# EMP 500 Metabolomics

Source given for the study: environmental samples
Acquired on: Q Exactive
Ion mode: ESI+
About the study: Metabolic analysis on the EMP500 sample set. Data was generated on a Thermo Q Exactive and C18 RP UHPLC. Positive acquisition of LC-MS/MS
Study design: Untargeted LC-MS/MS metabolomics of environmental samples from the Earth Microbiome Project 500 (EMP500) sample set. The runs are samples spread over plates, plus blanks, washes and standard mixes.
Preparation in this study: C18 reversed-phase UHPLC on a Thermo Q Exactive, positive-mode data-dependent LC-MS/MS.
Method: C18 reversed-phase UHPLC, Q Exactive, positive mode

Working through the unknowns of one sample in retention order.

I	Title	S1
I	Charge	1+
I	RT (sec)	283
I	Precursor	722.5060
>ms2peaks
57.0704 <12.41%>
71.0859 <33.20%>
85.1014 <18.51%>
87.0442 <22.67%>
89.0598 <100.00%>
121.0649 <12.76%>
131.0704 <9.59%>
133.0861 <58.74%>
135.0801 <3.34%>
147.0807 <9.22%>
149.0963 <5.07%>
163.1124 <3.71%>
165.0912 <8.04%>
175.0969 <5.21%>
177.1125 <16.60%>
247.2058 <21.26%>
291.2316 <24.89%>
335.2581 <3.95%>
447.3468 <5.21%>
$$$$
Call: Tentatively CCCCCCCCCc1ccc(OCCOCCOCCOCCOCCOCCOCCOCCOCCOCCOCCO)cc1 or a related isomer (C37H68O12, [M+NH4]+). Likely class: Phenol ethers. Estimated probability 0.53.
Candidates for C37H68O12 [M+NH4]+, with the chance of each: CCCCCCCCCc1ccc(OCCOCCOCCOCCOCCOCCOCCOCCOCCOCCOCCO)cc1 0.37; CCCCCCC(C)(C)c1ccc(OCCOCCOCCOCCOCCOCCOCCOCCOCCOCCOCCO)cc1 0.11; CCC(C)CCC(CC)c1ccc(OCCOCCOCCOCCOCCOCCOCCOCCOCCOCCOCCO)cc1 0.06; something else 0.46
Peak formulas, by exact mass: 57.0704: C4H9+; 71.0859: C5H11+; 85.1014: C6H13+; 87.0442: C4H7O2+; 89.0598: C4H9O2+; 121.0649: C8H9O+; 131.0704: C6H11O3+; 133.0861: C6H13O3+; 147.0807: C10H11O+; 149.0963: C10H13O+; 165.0912: C10H13O2+; 175.0969: C8H15O4+; 177.1125: C8H17O4+; 247.2058: C17H27O+; 291.2316: C19H31O2+

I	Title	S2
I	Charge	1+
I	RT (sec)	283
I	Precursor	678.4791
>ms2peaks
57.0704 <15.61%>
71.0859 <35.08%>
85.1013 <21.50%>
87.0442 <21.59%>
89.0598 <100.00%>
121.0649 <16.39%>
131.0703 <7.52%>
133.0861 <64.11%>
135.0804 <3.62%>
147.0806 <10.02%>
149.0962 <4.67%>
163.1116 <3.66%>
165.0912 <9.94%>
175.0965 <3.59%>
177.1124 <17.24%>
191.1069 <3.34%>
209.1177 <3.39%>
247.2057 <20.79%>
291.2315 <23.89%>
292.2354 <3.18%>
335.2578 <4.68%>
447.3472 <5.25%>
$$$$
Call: Tentatively CCCCCCCCCc1ccc(OCCOCCOCCOCCOCCOCCOCCOCCOCCOCCO)cc1 or a related isomer (C35H64O11, [M+NH4]+). Likely class: Phenol ethers. Estimated probability 0.52.
Candidates for C35H64O11 [M+NH4]+, with the chance of each: CCCCCCCCCc1ccc(OCCOCCOCCOCCOCCOCCOCCOCCOCCOCCO)cc1 0.18; CCCCCCC(C)(C)c1ccc(OCCOCCOCCOCCOCCOCCOCCOCCOCCOCCO)cc1 0.14; CC(C)CC(C)CC(C)c1ccc(OCCOCCOCCOCCOCCOCCOCCOCCOCCOCCO)cc1 0.06; something else 0.62
Peak formulas, by exact mass: 57.0704: C4H9+; 71.0859: C5H11+; 85.1013: C6H13+; 87.0442: C4H7O2+; 89.0598: C4H9O2+; 121.0649: C8H9O+; 131.0703: C6H11O3+; 133.0861: C6H13O3+; 147.0806: C10H11O+; 149.0962: C10H13O+; 165.0912: C10H13O2+; 177.1124: C8H17O4+; 247.2057: C17H27O+; 291.2315: C19H31O2+; 335.2578: C21H35O3+

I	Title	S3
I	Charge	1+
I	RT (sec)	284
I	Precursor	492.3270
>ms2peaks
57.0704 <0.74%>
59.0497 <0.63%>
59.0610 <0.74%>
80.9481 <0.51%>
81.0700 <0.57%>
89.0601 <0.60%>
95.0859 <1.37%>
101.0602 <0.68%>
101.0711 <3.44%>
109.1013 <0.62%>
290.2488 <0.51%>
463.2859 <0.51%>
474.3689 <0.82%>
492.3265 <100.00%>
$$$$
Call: Fragments with one fitting formula: 109.1013 C8H13+, 101.0711 C4H9N2O+, 101.0602 C5H9O2+, 95.0859 C7H11+, 89.0601 C4H9O2+, 81.0700 C6H9+, 59.0610 C2H7N2+, 59.0497 C3H7O+, 57.0704 C4H9+. Possible markers: 89.0601 (polyethylene glycol unit).

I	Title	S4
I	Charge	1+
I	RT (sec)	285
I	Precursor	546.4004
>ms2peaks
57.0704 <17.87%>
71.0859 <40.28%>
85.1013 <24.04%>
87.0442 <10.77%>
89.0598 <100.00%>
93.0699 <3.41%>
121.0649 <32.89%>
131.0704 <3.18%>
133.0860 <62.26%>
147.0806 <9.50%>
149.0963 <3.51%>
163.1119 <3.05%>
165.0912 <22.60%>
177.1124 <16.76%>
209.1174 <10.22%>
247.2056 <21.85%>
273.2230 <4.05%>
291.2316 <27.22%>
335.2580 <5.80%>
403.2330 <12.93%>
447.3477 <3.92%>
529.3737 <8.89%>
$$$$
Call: Tentatively CCCCCCCCCc1ccc(OCCOCCOCCOCCOCCOCCOCCO)cc1 or a related isomer (C29H52O8, [M+NH4]+). Likely class: Benzene and substituted derivatives. Estimated probability 0.52.
Candidates for C29H52O8 [M+NH4]+, with the chance of each: CCCCCCCCCc1ccc(OCCOCCOCCOCCOCCOCCOCCO)cc1 0.22; CCCCCCC(C)(C)c1ccc(OCCOCCOCCOCCOCCOCCOCCO)cc1 0.18; something else 0.60
Peak formulas, by exact mass: 57.0704: C4H9+; 71.0859: C5H11+; 85.1013: C6H13+; 87.0442: C4H7O2+; 121.0649: C8H9O+; 147.0806: C10H11O+; 165.0912: C10H13O2+; 209.1174: C12H17O3+; 247.2056: C17H27O+; 273.2230: C19H29O+; 291.2316: C19H31O2+; 403.2330: C20H35O8+; 529.3737: C29H53O8+ (NH3 lost)

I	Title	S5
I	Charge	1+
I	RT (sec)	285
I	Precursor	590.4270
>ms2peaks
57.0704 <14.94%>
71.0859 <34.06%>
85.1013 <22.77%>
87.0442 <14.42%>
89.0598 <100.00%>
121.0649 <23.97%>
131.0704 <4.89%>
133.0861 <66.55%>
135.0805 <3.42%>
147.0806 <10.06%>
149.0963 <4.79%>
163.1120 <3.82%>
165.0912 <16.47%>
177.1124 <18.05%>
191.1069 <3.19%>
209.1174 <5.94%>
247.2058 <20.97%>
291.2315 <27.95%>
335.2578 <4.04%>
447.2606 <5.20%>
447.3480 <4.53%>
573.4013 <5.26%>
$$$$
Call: Tentatively CCCCCCCCCc1ccc(OCCOCCOCCOCCOCCOCCOCCOCCO)cc1 or a related isomer (C31H56O9, [M+NH4]+). Likely class: Phenol ethers. Estimated probability 0.52.
Candidates for C31H56O9 [M+NH4]+, with the chance of each: CCCCCCCCCc1ccc(OCCOCCOCCOCCOCCOCCOCCOCCO)cc1 0.30; CCCCCCC(C)(C)c1ccc(OCCOCCOCCOCCOCCOCCOCCOCCO)cc1 0.20; something else 0.50
Peak formulas, by exact mass: 57.0704: C4H9+; 71.0859: C5H11+; 85.1013: C6H13+; 87.0442: C4H7O2+; 121.0649: C8H9O+; 131.0704: C6H11O3+; 147.0806: C10H11O+; 149.0963: C10H13O+; 165.0912: C10H13O2+; 209.1174: C12H17O3+; 247.2058: C17H27O+; 291.2315: C19H31O2+; 447.2606: C22H39O9+; 447.3480: C28H47O4+; 573.4013: C31H57O9+ (NH3 lost)

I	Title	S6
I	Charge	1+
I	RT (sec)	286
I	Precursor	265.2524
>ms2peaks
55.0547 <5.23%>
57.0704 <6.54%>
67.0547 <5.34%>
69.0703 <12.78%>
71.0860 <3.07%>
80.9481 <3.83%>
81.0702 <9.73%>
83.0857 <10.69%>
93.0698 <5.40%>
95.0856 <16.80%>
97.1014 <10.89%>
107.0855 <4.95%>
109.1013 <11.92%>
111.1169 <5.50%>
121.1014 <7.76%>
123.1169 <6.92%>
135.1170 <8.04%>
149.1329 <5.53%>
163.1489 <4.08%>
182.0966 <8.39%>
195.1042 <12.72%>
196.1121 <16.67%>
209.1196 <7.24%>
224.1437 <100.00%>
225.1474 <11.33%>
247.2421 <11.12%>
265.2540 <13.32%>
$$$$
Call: The ion is C18H33O+. A better scan would help confirm this. Much of the strong signal is not assigned to this ion.

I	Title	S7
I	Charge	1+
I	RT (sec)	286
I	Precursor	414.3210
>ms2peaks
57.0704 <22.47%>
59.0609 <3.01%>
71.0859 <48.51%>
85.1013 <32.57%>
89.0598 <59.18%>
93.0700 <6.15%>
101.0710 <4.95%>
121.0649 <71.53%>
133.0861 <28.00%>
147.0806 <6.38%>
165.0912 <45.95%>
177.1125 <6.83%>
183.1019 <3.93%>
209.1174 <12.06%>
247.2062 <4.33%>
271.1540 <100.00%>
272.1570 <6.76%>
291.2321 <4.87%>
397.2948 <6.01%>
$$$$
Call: Ion C23H44NO5+, likely [M+NH4]+ of C23H40O5; structure open. Estimated probability 0.98.
Candidates for C23H40O5 [M+NH4]+, with the chance of each: CCCCCCC(C)(C)c1ccc(OCCOCCOCCOCCO)cc1 0.30; something else 0.70
Peak formulas, by exact mass: 57.0704: C4H9+; 71.0859: C5H11+; 85.1013: C6H13+; 93.0700: C7H9+; 121.0649: C8H9O+; 147.0806: C10H11O+; 165.0912: C10H13O2+; 209.1174: C12H17O3+; 271.1540: C14H23O5+; 397.2948: C23H41O5+ (NH3 lost)

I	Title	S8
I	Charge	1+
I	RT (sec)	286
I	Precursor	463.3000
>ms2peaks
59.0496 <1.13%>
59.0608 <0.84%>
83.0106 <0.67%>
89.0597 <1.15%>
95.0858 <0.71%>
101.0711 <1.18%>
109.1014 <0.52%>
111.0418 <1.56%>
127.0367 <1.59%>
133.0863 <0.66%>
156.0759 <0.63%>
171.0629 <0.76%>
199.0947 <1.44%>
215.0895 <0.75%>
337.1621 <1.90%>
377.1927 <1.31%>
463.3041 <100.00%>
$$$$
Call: Ion C25H44NaO6+, likely [M+Na]+ of C25H44O6; structure open. Estimated probability 0.87.
Candidates for C25H44O6 [M+Na]+, with the chance of each: CCCCCCC(C)(C)c1ccc(OCCOCCOCCOCCOCCO)cc1 0.23; CCC(C)(C)CC(C)(C)c1ccc(OCCOCCOCCOCCOCCO)cc1 (in silico) 0.03; something else 0.74
Peak formulas, by exact mass: 59.0496: C3H7O+; 83.0106: C2H4NaO2+; 95.0858: C7H11+; 109.1014: C8H13+; 111.0418: C4H8NaO2+; 127.0367: C4H8NaO3+; 171.0629: C6H12NaO4+; 199.0947: C8H16NaO4+; 215.0895: C8H16NaO5+; 337.1621: C16H26NaO6+; 377.1927: C19H30NaO6+ (C6H14 lost); 463.3041: C25H44NaO6+ precursor

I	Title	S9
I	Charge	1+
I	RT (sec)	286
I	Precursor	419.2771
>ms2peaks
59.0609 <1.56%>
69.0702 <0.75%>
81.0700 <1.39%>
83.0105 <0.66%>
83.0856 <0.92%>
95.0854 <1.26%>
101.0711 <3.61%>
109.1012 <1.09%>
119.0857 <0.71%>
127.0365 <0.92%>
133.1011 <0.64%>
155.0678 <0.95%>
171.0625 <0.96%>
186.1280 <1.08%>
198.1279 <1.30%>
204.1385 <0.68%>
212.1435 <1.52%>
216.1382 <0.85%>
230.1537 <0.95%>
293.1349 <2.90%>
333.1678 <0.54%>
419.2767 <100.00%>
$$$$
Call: Ion C23H40NaO5+, likely [M+Na]+ of C23H40O5; structure open. A better scan would help confirm this. Estimated probability 0.89.
Candidates for C23H40O5 [M+Na]+, with the chance of each: CCCCCCCCC(C)C(O)=CC(C)CCC=C(C(=O)OC)C(O)C(C)=O 0.23; CCCCC(C)CC(O)C=CC1C(O)CC(=O)C1CCCCCCC(=O)OC 0.04; CCCCC(C)(O)CC=CC1CCC(=O)C1CCCCCCC(=O)C(O)OC 0.04; something else 0.69
Peak formulas, by exact mass: 69.0702: C5H9+; 81.0700: C6H9+; 83.0105: C2H4NaO2+; 83.0856: C6H11+; 95.0854: C7H11+; 109.1012: C8H13+; 119.0857: C9H11+; 127.0365: C4H8NaO3+; 133.1011: C10H13+; 155.0678: C6H12NaO3+; 171.0625: C6H12NaO4+; 293.1349: C14H22NaO5+; 333.1678: C17H26NaO5+ (C6H14 lost); 419.2767: C23H40NaO5+ precursor

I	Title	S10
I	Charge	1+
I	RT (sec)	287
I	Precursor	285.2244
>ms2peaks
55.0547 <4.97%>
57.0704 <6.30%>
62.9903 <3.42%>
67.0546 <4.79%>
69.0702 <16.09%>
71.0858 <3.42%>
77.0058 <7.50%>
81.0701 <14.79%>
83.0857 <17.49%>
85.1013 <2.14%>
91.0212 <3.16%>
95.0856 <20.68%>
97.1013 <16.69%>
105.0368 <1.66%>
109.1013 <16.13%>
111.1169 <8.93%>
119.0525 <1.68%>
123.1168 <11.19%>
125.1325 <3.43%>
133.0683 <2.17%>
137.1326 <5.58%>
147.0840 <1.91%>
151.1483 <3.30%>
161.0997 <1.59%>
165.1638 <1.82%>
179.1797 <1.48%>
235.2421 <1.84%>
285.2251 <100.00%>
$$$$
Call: Ion C17H33OS+, likely [M+H]+ of C17H32OS; structure open. Estimated probability 0.88.
Peak formulas, by exact mass: 55.0547: C4H7+; 57.0704: C4H9+; 62.9903: CH3OS+; 67.0546: C5H7+; 69.0702: C5H9+; 71.0858: C5H11+; 77.0058: C2H5OS+; 81.0701: C6H9+; 83.0857: C6H11+; 85.1013: C6H13+; 91.0212: C3H7OS+; 95.0856: C7H11+; 97.1013: C7H13+; 105.0368: C4H9OS+; 109.1013: C8H13+; 111.1169: C8H15+; 119.0525: C5H11OS+; 123.1168: C9H15+; 125.1325: C9H17+; 133.0683: C6H13OS+; 137.1326: C10H17+; 147.0840: C7H15OS+; 151.1483: C11H19+; 161.0997: C8H17OS+; 165.1638: C12H21+; 179.1797: C13H23+; 235.2421: C17H31+ (H2OS lost); 285.2251: C17H33OS+ precursor

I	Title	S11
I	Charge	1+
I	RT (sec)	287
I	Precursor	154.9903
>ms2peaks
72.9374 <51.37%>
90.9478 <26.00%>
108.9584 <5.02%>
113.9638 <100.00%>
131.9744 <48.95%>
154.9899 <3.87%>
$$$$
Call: Reads as inorganic or metal-containing ion. Estimated probability 0.80.

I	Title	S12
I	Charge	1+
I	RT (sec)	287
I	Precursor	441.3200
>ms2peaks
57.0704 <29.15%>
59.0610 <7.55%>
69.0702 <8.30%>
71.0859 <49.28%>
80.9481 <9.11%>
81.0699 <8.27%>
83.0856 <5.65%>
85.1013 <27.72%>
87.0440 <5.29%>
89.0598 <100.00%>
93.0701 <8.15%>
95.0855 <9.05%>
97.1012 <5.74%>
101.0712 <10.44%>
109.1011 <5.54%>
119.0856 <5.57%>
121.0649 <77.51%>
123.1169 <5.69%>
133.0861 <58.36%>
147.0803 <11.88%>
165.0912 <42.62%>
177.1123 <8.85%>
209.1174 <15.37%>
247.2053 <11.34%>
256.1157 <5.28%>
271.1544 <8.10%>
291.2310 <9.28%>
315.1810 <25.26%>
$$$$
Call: Tentatively CCCCCCC(C)(C)c1ccc(OCCOCCOCCOCCOCCO)cc1 or a related isomer (C25H44O6, [M+H]+). Estimated probability 0.51.
Candidates for C25H44O6 [M+H]+, with the chance of each: CCCCCCC(C)(C)c1ccc(OCCOCCOCCOCCOCCO)cc1 0.18; CCCCCCCCCc1ccc(OCCOCCOCCOCCOCCO)cc1 0.13; something else 0.69
Peak formulas, by exact mass: 57.0704: C4H9+; 69.0702: C5H9+; 71.0859: C5H11+; 81.0699: C6H9+; 83.0856: C6H11+; 85.1013: C6H13+; 87.0440: C4H7O2+; 93.0701: C7H9+; 95.0855: C7H11+; 97.1012: C7H13+; 109.1011: C8H13+; 119.0856: C9H11+; 121.0649: C8H9O+; 123.1169: C9H15+; 147.0803: C10H11O+; 165.0912: C10H13O2+; 209.1174: C12H17O3+; 247.2053: C17H27O+; 271.1544: C14H23O5+; 291.2310: C19H31O2+; 315.1810: C16H27O6+

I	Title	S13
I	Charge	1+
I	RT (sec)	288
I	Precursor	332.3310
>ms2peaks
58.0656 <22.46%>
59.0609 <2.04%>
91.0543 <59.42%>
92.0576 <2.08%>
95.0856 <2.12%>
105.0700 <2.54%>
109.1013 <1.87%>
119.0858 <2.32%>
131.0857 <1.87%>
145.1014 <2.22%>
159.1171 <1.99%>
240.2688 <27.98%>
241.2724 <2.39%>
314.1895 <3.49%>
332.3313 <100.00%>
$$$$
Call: Likely Benzyl-dimethyl-tetradecylammonium, CCCCCCCCCCCCCC[N+](C)(C)Cc1ccccc1 or a close isomer (C23H42N, [M]+). Likely class: Benzene and substituted derivatives. Estimated probability 0.83.
Candidates for C23H42N [M]+, with the chance of each: Benzyl-dimethyl-tetradecylammonium, CCCCCCCCCCCCCC[N+](C)(C)Cc1ccccc1 0.83; something else 0.17
Peak formulas, by exact mass: 58.0656: C3H8N+; 91.0543: C7H7+; 105.0700: C8H9+; 240.2688: C16H34N+ (C7H8 lost); 332.3313: C23H42N+ precursor

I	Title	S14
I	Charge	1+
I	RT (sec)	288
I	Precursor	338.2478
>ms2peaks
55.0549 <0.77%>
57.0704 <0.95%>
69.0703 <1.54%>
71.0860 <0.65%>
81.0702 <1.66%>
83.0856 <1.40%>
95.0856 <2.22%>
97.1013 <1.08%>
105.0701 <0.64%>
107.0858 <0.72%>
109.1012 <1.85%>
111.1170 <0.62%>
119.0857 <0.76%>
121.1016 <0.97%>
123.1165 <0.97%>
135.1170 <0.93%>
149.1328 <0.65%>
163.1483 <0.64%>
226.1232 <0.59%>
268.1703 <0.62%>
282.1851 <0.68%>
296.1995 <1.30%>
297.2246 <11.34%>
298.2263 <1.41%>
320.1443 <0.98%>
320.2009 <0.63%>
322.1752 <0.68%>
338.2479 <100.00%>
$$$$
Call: Tentative composition C23H32NO+.

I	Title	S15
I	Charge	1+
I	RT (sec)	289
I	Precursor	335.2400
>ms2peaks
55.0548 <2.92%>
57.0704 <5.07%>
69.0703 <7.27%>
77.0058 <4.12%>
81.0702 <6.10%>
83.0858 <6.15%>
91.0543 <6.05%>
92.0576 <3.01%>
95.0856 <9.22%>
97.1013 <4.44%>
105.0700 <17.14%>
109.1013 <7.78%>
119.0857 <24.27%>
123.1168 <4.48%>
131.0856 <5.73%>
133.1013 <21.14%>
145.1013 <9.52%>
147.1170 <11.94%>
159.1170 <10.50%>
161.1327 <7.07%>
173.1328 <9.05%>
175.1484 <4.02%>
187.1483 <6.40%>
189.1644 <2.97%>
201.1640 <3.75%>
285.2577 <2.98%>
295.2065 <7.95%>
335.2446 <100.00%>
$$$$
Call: Candidate ion formulas, none certain: C21H35OS+ 0.74. If C21H35OS+: peaks explained: 285.2577 C21H33+, 201.1640 C15H21+, 189.1644 C14H21+, 187.1483 C14H19+, 175.1484 C13H19+, 173.1328 C13H17+, 161.1327 C12H17+, 159.1170 C12H15+, 147.1170 C11H15+, 145.1013 C11H13+, 133.1013 C10H13+, 131.0856 C10H11+, 123.1168 C9H15+, 119.0857 C9H11+, 109.1013 C8H13+, 105.0700 C8H9+, 97.1013 C7H13+, 95.0856 C7H11+, 91.0543 C7H7+, 83.0858 C6H11+, 81.0702 C6H9+, 77.0058 C2H5OS+, 69.0703 C5H9+, 57.0704 C4H9+, 55.0548 C4H7+.

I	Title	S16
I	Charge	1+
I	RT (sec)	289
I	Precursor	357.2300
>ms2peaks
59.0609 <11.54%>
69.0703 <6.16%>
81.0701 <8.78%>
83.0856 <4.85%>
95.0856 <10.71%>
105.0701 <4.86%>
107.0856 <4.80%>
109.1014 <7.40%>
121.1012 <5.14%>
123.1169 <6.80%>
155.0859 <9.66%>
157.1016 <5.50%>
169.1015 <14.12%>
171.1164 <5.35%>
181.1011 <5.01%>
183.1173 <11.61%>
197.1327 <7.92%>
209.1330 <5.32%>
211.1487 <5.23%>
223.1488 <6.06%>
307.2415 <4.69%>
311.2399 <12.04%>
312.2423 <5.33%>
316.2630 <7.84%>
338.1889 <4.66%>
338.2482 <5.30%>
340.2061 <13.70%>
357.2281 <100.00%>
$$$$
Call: Fragments with one fitting formula: 171.1164 C13H15+, 169.1015 C13H13+, 157.1016 C12H13+, 155.0859 C12H11+, 123.1169 C9H15+, 121.1012 C9H13+, 109.1014 C8H13+, 107.0856 C8H11+, 105.0701 C8H9+, 95.0856 C7H11+, 83.0856 C6H11+, 81.0701 C6H9+, 69.0703 C5H9+, 59.0609 C2H7N2+. Candidate ion formulas, none certain: C17H33N4O2S+ 0.31.

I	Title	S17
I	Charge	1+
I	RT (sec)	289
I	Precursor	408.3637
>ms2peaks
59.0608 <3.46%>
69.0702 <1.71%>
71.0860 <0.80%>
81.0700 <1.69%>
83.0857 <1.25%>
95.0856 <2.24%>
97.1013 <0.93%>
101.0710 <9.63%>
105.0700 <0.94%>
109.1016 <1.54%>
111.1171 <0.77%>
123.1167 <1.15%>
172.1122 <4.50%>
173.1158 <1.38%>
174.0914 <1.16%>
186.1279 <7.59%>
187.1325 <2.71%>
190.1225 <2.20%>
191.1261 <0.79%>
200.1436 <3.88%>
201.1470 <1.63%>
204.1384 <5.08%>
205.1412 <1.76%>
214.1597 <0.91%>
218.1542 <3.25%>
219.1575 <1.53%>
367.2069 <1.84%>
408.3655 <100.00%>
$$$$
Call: Fragments with one fitting formula: 172.1122 C12H14N+, 123.1167 C9H15+, 111.1171 C8H15+, 109.1016 C8H13+, 105.0700 C8H9+, 101.0710 C4H9N2O+, 97.1013 C7H13+, 95.0856 C7H11+, 83.0857 C6H11+, 81.0700 C6H9+, 71.0860 C5H11+, 69.0702 C5H9+, 59.0608 C2H7N2+.

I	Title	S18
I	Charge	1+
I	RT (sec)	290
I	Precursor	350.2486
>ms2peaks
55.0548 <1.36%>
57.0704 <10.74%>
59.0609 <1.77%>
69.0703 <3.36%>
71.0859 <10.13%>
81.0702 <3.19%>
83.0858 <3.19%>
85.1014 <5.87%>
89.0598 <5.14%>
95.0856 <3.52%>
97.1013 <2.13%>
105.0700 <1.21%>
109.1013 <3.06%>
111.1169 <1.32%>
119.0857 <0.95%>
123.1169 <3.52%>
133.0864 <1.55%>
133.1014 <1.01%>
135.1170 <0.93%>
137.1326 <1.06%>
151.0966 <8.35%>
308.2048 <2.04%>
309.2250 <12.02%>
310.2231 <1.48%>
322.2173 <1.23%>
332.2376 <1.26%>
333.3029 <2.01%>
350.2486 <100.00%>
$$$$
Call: Mass differences fit H2O to 332.2376, C2H4 to 322.2173. Fragments with one fitting formula: 137.1326 C10H17+, 135.1170 C10H15+, 133.1014 C10H13+, 133.0864 C6H13O3+, 123.1169 C9H15+, 119.0857 C9H11+, 111.1169 C8H15+, 109.1013 C8H13+, 105.0700 C8H9+, 97.1013 C7H13+, 95.0856 C7H11+, 89.0598 C4H9O2+, 85.1014 C6H13+, 83.0858 C6H11+, 81.0702 C6H9+, 71.0859 C5H11+, 69.0703 C5H9+, 59.0609 C2H7N2+, 57.0704 C4H9+, 55.0548 C4H7+. Possible markers: 89.0598 (polyethylene glycol unit).

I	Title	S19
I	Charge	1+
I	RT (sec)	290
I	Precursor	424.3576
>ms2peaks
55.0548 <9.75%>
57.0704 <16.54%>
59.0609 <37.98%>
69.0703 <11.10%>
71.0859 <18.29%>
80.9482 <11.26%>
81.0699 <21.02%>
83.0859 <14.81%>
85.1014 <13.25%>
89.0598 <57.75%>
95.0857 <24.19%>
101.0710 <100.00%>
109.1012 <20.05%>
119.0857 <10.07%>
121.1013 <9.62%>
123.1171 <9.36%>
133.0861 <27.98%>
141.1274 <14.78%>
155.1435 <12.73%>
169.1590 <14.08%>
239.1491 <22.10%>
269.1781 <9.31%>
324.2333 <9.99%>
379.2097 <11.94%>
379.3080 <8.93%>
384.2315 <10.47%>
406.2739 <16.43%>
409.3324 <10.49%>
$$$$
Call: Fragments with one fitting formula: 169.1590 C11H21O+, 155.1435 C10H19O+, 133.0861 C6H13O3+, 123.1171 C9H15+, 121.1013 C9H13+, 119.0857 C9H11+, 109.1012 C8H13+, 101.0710 C4H9N2O+, 95.0857 C7H11+, 89.0598 C4H9O2+, 85.1014 C6H13+, 83.0859 C6H11+, 81.0699 C6H9+, 71.0859 C5H11+, 69.0703 C5H9+, 59.0609 C2H7N2+, 57.0704 C4H9+, 55.0548 C4H7+. Possible markers: 133.0861 (polyethylene glycol unit), 89.0598 (polyethylene glycol unit).
